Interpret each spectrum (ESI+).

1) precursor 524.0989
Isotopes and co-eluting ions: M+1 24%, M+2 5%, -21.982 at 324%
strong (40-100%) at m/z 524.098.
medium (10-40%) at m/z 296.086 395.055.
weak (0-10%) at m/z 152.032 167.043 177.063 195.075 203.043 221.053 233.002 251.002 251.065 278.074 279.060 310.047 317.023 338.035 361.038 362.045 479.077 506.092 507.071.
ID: Likely formula C16H27N3O11S2 ([M+Na]+, ion C16H27N3NaO11S2+). Likely class: Carboxylic acids and derivatives. (p = 0.89). Retention time: 9.8 min. Energy setting: 30.
Peak assignments: m/z 167.043 C5H8N2NaO3+ | m/z 177.063 C7H10N2NaO2+ | m/z 221.053 C8H10N2NaO4+ | m/z 279.060 C11H16N2NaOS2+ | m/z 310.047 C10H13N3NaO5S+ | m/z 338.035 C9H17NNaO7S2+ | m/z 361.038 C9H17N2O9S2+ | m/z 362.045 C10H17N3NaO6S2+ | m/z 395.055 C11H20N2NaO8S2+ | m/z 479.077 C15H24N2NaO10S2+ | m/z 507.071 C16H24N2NaO11S2+ | m/z 524.098 precursor
Structure candidates for C16H27N3O11S2 [M+Na]+, most likely first: 0.22 NC(CCC(=O)NC(CSSC1OC(CO)C(O)C(O)C1O)C(=O)NCC(=O)O)C(=O)O (in silico) | 0.78 other

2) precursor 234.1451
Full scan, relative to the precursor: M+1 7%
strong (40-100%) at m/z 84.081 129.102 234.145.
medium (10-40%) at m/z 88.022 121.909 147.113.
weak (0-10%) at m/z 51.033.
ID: [M+H]+ of C9H19N3O4; probably Seryl-lysine, NCCCCC(NC(=O)C(N)CO)C(=O)O or a near isomer. Likely class: Carboxylic acids and derivatives. (p = 0.73). Retention time: 9.8 min. Energy setting: 30.
Peak assignments: m/z 84.081 C5H10N+ | m/z 129.102 C6H13N2O+ | m/z 147.113 C6H15N2O2+ | m/z 234.145 precursor
Structure candidates for C9H19N3O4 [M+H]+, most likely first: 0.73 Seryl-lysine, NCCCCC(NC(=O)C(N)CO)C(=O)O | 0.27 other

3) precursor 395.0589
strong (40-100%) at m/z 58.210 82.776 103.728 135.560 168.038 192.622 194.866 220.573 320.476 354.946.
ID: Composition C12H20KO12+; not identified further. Another ion of the same compound would help confirm this. Some main peaks are unassigned, so the spectrum may be mixed. Retention time: 9.8 min. Energy setting: 30.

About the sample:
Organism or sample type: Arabidopsis thaliana
MS platform: Thermo Q Exactive HF hybrid Orbitrap
Sample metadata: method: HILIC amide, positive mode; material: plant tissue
Data set: Arabidopsis Nit1 knockout metabolomics
Accession: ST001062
